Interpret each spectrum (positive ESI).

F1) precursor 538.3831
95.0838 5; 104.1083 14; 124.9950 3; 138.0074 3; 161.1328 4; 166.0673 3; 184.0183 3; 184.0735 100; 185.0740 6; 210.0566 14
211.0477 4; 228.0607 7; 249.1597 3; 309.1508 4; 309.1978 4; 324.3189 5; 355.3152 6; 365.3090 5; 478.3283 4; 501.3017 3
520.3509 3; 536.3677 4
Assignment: Likely the lipid PC O-19:0 (C27H56NO7P, [M+H]+). RT = 6.8 min.
Peak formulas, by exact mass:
  228.0607 C6H15NO6P+
  161.1328 C12H17+
  95.0838 C7H11+

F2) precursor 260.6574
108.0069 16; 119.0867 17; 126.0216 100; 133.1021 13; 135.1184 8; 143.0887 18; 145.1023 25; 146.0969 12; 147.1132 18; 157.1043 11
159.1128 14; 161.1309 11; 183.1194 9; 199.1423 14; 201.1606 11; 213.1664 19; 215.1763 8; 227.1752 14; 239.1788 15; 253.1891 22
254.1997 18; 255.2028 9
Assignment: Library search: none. No confident formula. RT = 4.5 min

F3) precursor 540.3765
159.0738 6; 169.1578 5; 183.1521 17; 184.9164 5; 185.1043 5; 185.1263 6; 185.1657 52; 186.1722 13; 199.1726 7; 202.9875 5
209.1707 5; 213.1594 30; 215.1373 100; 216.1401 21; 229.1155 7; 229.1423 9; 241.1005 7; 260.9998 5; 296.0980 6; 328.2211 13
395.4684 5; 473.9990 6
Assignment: C27H50N5O6+; most likely C27H49N5O6 as [M+H]+. No structure assigned. This scan alone may not settle the call. RT = 3.5 min.
Peak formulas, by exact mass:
  328.2211 C16H30N3O4+
  296.0980 C11H14N5O5+
  241.1005 C19H13+
  215.1373 C10H19N2O3+
  213.1594 C11H21N2O2+
  185.1657 C10H21N2O+
  169.1578 C11H21O+

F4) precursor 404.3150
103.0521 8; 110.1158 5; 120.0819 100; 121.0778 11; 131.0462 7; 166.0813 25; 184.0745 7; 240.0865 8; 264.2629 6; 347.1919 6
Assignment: Ion formula C25H42NO3+; adduct and structure open. This scan alone may not settle the call. RT = 7.5 min

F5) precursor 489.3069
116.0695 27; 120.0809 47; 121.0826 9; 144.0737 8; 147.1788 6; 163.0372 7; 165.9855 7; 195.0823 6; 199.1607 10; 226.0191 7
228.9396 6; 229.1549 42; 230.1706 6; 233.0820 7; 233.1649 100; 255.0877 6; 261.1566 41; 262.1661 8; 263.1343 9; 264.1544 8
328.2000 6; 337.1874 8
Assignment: Best ion formula, uncertain: C26H41N4O5+. RT = 3.7 min.
Peak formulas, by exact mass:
  337.1874 C16H25N4O4+ (C10H16O lost)
  328.2000 C19H26N3O2+ (C7H15NO3 lost)
  264.1544 C10H22N3O5+
  263.1343 C9H19N4O5+
  255.0877 C13H11N4O2+
  233.1649 C14H21N2O+
  229.1549 C11H21N2O3+
  120.0809 C8H10N+
  116.0695 C5H10NO2+

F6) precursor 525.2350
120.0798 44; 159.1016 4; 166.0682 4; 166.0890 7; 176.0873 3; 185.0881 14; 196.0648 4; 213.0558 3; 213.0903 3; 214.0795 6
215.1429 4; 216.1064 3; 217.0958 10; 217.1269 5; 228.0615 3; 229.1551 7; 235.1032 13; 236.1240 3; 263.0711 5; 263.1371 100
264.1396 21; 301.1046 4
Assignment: C27H33N4O7+; most likely C27H32N4O7 as [M+H]+. No structure assigned. This scan alone may not settle the call. RT = 3.4 min.
Peak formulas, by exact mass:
  263.1371 C14H19N2O3+
  263.0711 C17H11O3+
  235.1032 C7H15N4O5+
  229.1551 C11H21N2O3+
  217.1269 C8H17N4O3+
  217.0958 C12H13N2O2+
  215.1429 C15H19O+
  120.0798 C8H10N+

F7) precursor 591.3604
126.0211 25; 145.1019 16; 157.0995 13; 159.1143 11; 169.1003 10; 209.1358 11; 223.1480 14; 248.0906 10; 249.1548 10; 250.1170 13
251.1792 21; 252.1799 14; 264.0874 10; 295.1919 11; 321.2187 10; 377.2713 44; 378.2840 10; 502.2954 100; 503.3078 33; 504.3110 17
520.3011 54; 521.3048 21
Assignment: Likely CC(CCC(O)C(C)C(=O)NCCS(=O)(=O)O)C1CCC2C3C(O)CC4CC(O)CCC4(C)C3CC(O)C12C or a close isomer (C29H51NO8S, [M+NH4]+). Likely class: Steroids and steroid derivatives. This scan alone may not settle the call. RT = 4.2 min.
Candidates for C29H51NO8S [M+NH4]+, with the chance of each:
  CC(CCCC(C)(O)C(=O)NCCS(=O)(=O)O)C1CCC2C3C(O)CC4CC(O)CCC4(C)C3CC(O)C12C (in silico) (6%)
  CC(CCC(O)C(C)C(=O)NCCS(=O)(=O)O)C1CCC2C3C(O)CC4CC(O)CCC4(C)C3CC(O)C12C (5%)
  something else (89%)
Peak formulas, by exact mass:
  502.2954 C29H44NO4S+ (H11NO4 lost)
  377.2713 C20H41O4S+
  252.1799 C11H26NO5+
  248.0906 C13H14NO4+
  209.1358 C13H21S+
  169.1003 C13H13+
  157.0995 C12H13+
  145.1019 C11H13+
  126.0211 C2H8NO3S+

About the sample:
Source given for the study: animalia
Mass spectrometer: maXis
Preparation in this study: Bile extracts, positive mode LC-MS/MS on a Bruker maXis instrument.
Method: positive mode LC-MS/MS, maXis
Material: bile
Study: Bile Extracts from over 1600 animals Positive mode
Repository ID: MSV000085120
